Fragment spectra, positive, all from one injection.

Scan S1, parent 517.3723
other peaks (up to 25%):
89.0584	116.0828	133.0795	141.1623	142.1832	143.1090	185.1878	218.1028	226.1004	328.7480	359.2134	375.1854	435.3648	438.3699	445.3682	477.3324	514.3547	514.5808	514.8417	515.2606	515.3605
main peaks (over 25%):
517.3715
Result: Best ion formula, uncertain: C26H54NaO8+. Another ion of the same compound would help confirm this. Eluted at 396 s.

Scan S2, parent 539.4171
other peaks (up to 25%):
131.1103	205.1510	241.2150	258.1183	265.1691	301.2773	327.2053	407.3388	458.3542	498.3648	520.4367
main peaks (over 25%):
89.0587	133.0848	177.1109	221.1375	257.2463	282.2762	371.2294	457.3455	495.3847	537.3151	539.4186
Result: Likely formula C28H58O9 ([M+H]+, ion C28H59O9+). Eluted at 401 s.

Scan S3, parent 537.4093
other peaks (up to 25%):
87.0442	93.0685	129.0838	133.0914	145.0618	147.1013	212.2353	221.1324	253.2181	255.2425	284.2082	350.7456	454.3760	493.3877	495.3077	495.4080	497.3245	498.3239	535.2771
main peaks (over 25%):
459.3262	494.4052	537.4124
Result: Mass differences fit HNCO to 494.4052. Small ions: 87.0442 C4H7O2+. Eluted at 344 s.

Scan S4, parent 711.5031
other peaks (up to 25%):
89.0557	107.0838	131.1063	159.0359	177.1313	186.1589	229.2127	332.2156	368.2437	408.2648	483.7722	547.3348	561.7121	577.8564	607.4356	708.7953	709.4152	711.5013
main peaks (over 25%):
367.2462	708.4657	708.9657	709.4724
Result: Best ion formula, uncertain: C38H72NaO10+. Another ion of the same compound would help confirm this. Some main peaks are unassigned, so the spectrum may be mixed. Eluted at 423 s.

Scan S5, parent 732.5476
other peaks (up to 25%):
89.0579 [C4H9O2+]	97.1014 [C7H13+]	117.0872	131.0653	133.0858 [C6H13O3+]	160.0432	161.1127	177.1141	186.1552	213.2204 [C14H29O+]	214.2231	223.1528 [C10H23O5+]	317.1549	633.4553 [C34H65O10+ (C2H13NO3 lost)]	634.4540 [C33H64NO10+ (C3H14O3 lost)]	677.4748	715.5157 [C36H75O13+ (NH3 lost)]	716.5209	728.4694	730.4731	730.9587
main peaks (over 25%):
732.5482 [precursor]
Result: Best ion formula, uncertain: C36H78NO13+. Eluted at 396 s.

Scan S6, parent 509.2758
other peaks (up to 25%):
238.1228	386.2899	427.3034 [C22H44NaO6+ (H2O3S lost)]	431.3156	465.2509
main peaks (over 25%):
385.2913 [C20H42NaO5+ (C2H4O4S lost)]	429.3175 [C22H46NaO6+ (SO3 lost)]	430.3203
Result: Tentatively C12-alkyl-5-ethoxy-sulfate, CCCCCCCCCCCCOCCOCCOCCOCCOCCOS(=O)(=O)O or a related isomer (C22H46O9S, [M+Na]+). This scan alone may not settle the call. Eluted at 350 s.
Ranked candidates for C22H46O9S [M+Na]+: C12-alkyl-5-ethoxy-sulfate, CCCCCCCCCCCCOCCOCCOCCOCCOCCOS(=O)(=O)O, p=62%; not listed, p=38%

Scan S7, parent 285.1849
other peaks (up to 25%):
151.0587	167.0834 [C13H11+ (C6H14O2 lost)]	171.0788 [C12H11O+ (C7H14O lost)]	181.0647	186.0986	192.0889	196.0860	197.0969 [C14H13O+ (C5H12O lost)]	197.1313 [C15H17+ (C4H8O2 lost)]	201.1299	224.1338	229.1501	243.1680	256.1770	257.2009	268.1367	268.1733	269.1856
main peaks (over 25%):
85.0625	225.1260 [C16H17O+ (C3H8O lost)]	267.1757 [C19H23O+ (H2O lost)]	285.1847 [precursor]
Result: Likely formula C19H24O2 ([M+H]+, ion C19H25O2+). Eluted at 329 s.
Ranked candidates for C19H24O2 [M+H]+: androst-4,9(11)-dien-3,17-dione, CC12CCC(=O)C=C1CCC1C2=CCC2(C)C(=O)CCC12, p=9%; Methyltrienolone, CC1(O)CCC2C3CCC4=CC(=O)CCC4=C3C=CC21C, p=5%; Androsta-4,6-diene-3,17-dione, CC12CCC3C(C=CC4=CC(=O)CCC43C)C1CCC2=O, p=3%; not listed, p=83%

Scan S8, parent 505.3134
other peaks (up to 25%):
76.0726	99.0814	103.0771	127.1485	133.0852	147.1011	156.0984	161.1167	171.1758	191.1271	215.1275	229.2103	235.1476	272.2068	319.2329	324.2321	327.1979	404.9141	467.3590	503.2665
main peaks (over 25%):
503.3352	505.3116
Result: Small ions: 127.1485 C9H19+, 103.0771 C5H11O2+. Eluted at 427 s.

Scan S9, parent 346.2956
other peaks (up to 25%):
212.2367 [C14H30N+ (C5H10O4 lost)]	241.2343	318.2994 [C18H40NO3+ (CO lost)]
main peaks (over 25%):
240.2308 [C15H30NO+ (C4H10O3 lost)]	346.2947 [precursor]
Result: Likely formula C19H39NO4 ([M+H]+, ion C19H40NO4+). Eluted at 360 s.
Ranked candidates for C19H39NO4 [M+H]+: CCCCCCCCCCCCN(C=O)CCOCCOCCO (in silico), p=15%; not listed, p=85%

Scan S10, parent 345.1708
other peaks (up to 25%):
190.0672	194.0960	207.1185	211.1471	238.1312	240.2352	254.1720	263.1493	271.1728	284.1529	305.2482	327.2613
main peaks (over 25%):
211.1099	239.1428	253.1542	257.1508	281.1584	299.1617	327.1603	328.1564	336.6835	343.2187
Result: Likely formula C20H24O5 ([M+H]+, ion C20H25O5+). Some main peaks are unassigned, so the spectrum may be mixed. Eluted at 336 s.

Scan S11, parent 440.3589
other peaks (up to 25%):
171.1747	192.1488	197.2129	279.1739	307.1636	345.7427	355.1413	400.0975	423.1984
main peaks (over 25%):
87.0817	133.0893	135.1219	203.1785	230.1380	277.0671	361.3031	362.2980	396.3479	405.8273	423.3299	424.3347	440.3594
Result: Mass differences fit NH3 to 423.3299. Eluted at 336 s.

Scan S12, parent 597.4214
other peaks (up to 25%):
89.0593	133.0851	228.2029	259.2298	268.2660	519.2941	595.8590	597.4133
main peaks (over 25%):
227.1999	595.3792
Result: Likely formula C30H60O11 ([M+H]+, ion C30H61O11+). Some main peaks are unassigned, so the spectrum may be mixed. Eluted at 381 s.

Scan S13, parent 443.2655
other peaks (up to 25%):
89.0570	107.0801	123.1215	128.0571	177.0852	195.1924	301.1992	361.3015	363.1478	364.3084	364.3389	372.2138	377.1618	381.1687	403.1862	404.1794	422.1847	425.3330	425.4944	441.3293
main peaks (over 25%):
195.1222	363.3087 [C20H43O5+ (SO3 lost)]
Result: [M+H]+ of C20H42O8S; probably CCCCCCCCCCCCOCCOCCOCCOCCOS(=O)(=O)O or a near isomer. This scan alone may not settle the call. Eluted at 346 s.
Ranked candidates for C20H42O8S [M+H]+: CCCCCCCCCCCCOCCOCCOCCOCCOS(=O)(=O)O, p=70%; not listed, p=30%

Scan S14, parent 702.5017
other peaks (up to 25%):
89.0570	133.0879	177.1125 [C8H17O4+]	221.1322 [C17H17+]	228.2036	264.1850	575.4126 [C31H59O9+ (C3H13NO4 lost)]	620.4390	685.5035	699.4111	700.3985	700.5075
main peaks (over 25%):
227.1995 [C14H27O2+]	619.4381 [C33H63O10+ (CH9NO3 lost)]	702.5006 [precursor]
Result: The ion is C34H72NO13+. This scan alone may not settle the call. Eluted at 380 s.

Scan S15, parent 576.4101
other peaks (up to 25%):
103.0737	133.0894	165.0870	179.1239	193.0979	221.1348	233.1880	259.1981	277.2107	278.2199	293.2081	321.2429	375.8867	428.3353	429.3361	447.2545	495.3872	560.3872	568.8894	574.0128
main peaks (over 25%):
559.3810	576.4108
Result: Mass differences fit NH3 to 559.3810. Eluted at 371 s.

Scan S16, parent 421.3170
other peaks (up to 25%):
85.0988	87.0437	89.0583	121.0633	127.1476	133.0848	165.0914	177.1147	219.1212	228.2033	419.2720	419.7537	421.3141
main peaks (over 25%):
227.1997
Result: Small ions: 89.0583 C4H9O2+, 87.0437 C4H7O2+. Eluted at 383 s.

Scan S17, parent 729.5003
other peaks (up to 25%):
133.0845 [C6H13O3+]	177.1101 [C8H17O4+]	228.2024	443.3347
main peaks (over 25%):
227.1997 [C14H27O2+]	727.4593	729.4943 [precursor]
Result: Tentatively CCCCCCCCCCCC(=O)OCCOCCOCCOCCOCCOCCOCCOCCOCCOCCOCCOCCO or a related isomer (C36H72O14, [M+H]+). This scan alone may not settle the call. Eluted at 378 s.
Ranked candidates for C36H72O14 [M+H]+: CCCCCCCCCCCC(=O)OCCOCCOCCOCCOCCOCCOCCOCCOCCOCCOCCOCCO, p=67%; not listed, p=33%

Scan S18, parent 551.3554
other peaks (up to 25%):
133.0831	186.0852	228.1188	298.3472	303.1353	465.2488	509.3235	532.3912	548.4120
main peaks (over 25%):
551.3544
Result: The ion is C29H52NaO8+. Another ion of the same compound would help confirm this. Eluted at 392 s.

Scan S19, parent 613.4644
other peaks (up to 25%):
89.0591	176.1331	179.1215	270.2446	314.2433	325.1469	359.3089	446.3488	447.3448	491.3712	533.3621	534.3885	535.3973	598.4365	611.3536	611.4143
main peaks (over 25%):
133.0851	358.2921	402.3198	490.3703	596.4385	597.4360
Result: Best ion formula, uncertain: C30H65N2O10+. Another ion of the same compound would help confirm this. Eluted at 323 s.

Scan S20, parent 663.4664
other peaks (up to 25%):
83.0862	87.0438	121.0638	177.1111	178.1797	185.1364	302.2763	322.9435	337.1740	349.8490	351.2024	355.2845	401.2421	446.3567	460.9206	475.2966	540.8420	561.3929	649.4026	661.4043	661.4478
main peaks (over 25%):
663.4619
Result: Best ion formula, uncertain: C33H68NaO11+. Another ion of the same compound would help confirm this. Eluted at 415 s.

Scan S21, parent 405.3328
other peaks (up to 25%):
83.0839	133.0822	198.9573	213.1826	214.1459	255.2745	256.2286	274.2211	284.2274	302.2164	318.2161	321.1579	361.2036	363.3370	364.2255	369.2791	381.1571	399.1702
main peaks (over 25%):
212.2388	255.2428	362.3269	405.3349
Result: Mass differences fit HNCO to 362.3269. Small ions: 83.0839 C6H11+. Eluted at 344 s.

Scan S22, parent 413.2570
other peaks (up to 25%):
89.0581 [C4H9O2+]	127.1460	152.0963	334.3009	335.2953	397.3049
main peaks (over 25%):
151.0952 [C6H15O4+]	333.3003 [C19H41O4+ (SO3 lost)]
Result: Likely formula C19H40O7S ([M+H]+, ion C19H41O7S+). Likely class: Organic sulfuric acids and derivatives. This scan alone may not settle the call. Eluted at 365 s.
Ranked candidates for C19H40O7S [M+H]+: 2-[2-(2-tridecoxyethoxy)ethoxy]ethyl hydrogen sulfate, CCCCCCCCCCCCCOCCOCCOCCOS(=O)(=O)O, p=39%; not listed, p=61%

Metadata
Source: Homo sapiens
Acquired on: maXis
Preparation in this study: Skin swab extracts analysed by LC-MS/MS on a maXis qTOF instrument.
Material: skin swab extract
Title: skin swabs
